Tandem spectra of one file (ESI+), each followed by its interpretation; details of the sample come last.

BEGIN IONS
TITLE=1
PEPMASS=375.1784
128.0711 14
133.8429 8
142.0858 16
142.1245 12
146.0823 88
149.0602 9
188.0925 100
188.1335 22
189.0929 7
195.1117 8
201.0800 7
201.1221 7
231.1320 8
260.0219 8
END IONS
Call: Tentative composition C16H27N2O8+. A better scan would help confirm this. Estimated probability 0.77. It comes off at 0.9 min.

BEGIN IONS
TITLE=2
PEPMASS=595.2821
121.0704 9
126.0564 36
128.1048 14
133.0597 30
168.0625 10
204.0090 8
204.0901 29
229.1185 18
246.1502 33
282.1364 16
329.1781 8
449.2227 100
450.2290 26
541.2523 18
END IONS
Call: Precursor loses 3 H2O to 541.2523, C6H10O4 to 449.2227. No formula scored well. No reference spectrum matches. It comes off at 0.9 min.

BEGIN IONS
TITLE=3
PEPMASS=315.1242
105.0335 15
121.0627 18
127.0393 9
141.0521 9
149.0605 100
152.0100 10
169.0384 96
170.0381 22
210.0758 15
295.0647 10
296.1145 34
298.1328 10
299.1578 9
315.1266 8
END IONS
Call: Main product ions: 149.0605 C9H9O2+, 127.0393 C6H7O3+, 105.0335 C7H5O+. Tentative composition C18H19O5+. Much of the strong signal is not assigned to this ion. It comes off at 0.9 min.

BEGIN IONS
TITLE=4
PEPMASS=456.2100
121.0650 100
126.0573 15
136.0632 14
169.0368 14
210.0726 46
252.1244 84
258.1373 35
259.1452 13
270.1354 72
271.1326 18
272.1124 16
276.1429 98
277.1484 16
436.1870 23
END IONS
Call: Tentative composition C18H34NO12+. A better scan would help confirm this. It comes off at 0.9 min.

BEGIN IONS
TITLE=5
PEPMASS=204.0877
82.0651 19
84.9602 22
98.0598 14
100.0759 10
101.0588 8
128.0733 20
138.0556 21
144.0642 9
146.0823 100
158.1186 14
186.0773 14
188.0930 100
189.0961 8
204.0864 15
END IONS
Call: Precursor loses H2O to 186.0773. Peaks explained: 186.0773 C8H12NO4+, 146.0823 C6H12NO3+, 138.0556 C7H8NO2+, 100.0759 C5H10NO+, 98.0598 C5H8NO+, 82.0651 C5H8N+. Ion formula C8H14NO5+; adduct and structure open. Estimated probability 0.99. It comes off at 0.9 min.

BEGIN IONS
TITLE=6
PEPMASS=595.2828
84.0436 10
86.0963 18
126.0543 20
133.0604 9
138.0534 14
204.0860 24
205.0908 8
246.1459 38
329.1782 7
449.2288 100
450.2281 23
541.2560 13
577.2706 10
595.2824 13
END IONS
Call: Fragments with one fitting formula: 86.0963 C5H12N+. Candidate ion formulas, none certain: C28H43N4O8S+ (score 0.09, explains 92%). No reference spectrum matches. It comes off at 0.9 min.

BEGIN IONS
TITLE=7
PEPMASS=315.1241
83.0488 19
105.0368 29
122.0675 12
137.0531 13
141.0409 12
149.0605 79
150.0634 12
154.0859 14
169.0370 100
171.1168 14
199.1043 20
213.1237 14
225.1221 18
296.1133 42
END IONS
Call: Fragment formulas: 149.0605 C9H9O2+, 83.0488 C5H7O+. Tentative composition C18H19O5+. Much of the strong signal is not assigned to this ion. It comes off at 0.9 min.

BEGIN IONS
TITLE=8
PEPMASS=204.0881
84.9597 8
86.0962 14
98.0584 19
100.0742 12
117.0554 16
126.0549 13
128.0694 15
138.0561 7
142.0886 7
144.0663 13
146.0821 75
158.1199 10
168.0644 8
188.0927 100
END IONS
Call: Precursor loses C2H4O2 to 144.0663. Fragment formulas: 146.0821 C6H12NO3+, 126.0549 C6H8NO2+, 117.0554 C5H9O3+, 86.0962 C5H12N+. Ion formula C8H14NO5+; adduct and structure open. It comes off at 0.9 min.

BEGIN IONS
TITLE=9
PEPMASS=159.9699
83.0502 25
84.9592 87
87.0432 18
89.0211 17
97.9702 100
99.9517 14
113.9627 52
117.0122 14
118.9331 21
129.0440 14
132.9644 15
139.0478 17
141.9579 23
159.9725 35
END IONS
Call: Tentative composition C4H2NO4S+. A better scan would help confirm this. Much of the strong signal is not assigned to this ion. It comes off at 0.9 min.

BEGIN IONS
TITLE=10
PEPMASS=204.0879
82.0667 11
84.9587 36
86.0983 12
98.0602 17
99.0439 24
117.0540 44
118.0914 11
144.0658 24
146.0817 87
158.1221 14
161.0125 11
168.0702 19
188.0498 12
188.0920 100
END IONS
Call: Precursor loses C2H4O2 to 144.0658. Peaks explained: 146.0817 C6H12NO3+, 99.0439 C5H7O2+. Ion C8H14NO5+, likely [M+H]+ of C8H13NO5; structure open. It comes off at 0.9 min.

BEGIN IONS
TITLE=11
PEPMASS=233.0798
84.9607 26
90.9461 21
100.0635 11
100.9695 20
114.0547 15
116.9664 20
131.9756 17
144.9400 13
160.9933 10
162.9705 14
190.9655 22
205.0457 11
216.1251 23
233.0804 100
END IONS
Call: Tentative composition C11H14NaO4+. This ion alone may not settle the call. Much of the strong signal is not assigned to this ion. It comes off at 0.9 min.

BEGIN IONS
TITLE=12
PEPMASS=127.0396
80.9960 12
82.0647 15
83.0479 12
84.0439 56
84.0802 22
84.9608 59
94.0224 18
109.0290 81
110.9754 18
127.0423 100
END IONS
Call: Precursor loses H2O to 109.0290. Fragments with one fitting formula: 109.0290 C6H5O2+. No formula scored well. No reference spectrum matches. It comes off at 0.9 min.

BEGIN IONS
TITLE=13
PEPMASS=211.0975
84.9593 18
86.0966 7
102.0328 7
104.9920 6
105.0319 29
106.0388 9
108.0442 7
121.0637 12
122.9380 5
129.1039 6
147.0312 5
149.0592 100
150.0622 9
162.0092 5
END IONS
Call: Ion formula C11H15O4+; adduct and structure open. A better scan would help confirm this. It comes off at 1.0 min.

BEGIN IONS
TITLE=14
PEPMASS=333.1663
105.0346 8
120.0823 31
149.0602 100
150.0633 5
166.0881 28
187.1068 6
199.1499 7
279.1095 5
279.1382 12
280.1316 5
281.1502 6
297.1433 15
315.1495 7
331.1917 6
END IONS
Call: Tentative composition C14H25N2O7+. This ion alone may not settle the call. Estimated probability 0.74. It comes off at 1.0 min.

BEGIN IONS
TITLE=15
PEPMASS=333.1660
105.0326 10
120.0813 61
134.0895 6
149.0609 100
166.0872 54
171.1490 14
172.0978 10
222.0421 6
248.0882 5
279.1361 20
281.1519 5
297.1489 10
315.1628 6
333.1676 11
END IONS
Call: Tentative composition C14H25N2O7+. This ion alone may not settle the call. Estimated probability 0.53. It comes off at 1.0 min.

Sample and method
Source: Homo sapiens
Instrument: maXis
This injection: extract: ethanol extraction; clinical group: rotavirus vaccine non-responder; recent antibiotic use: <6 months; material: stool
Data set: CMI - UVA Fecal Metabolomics 10.11.2018
Repository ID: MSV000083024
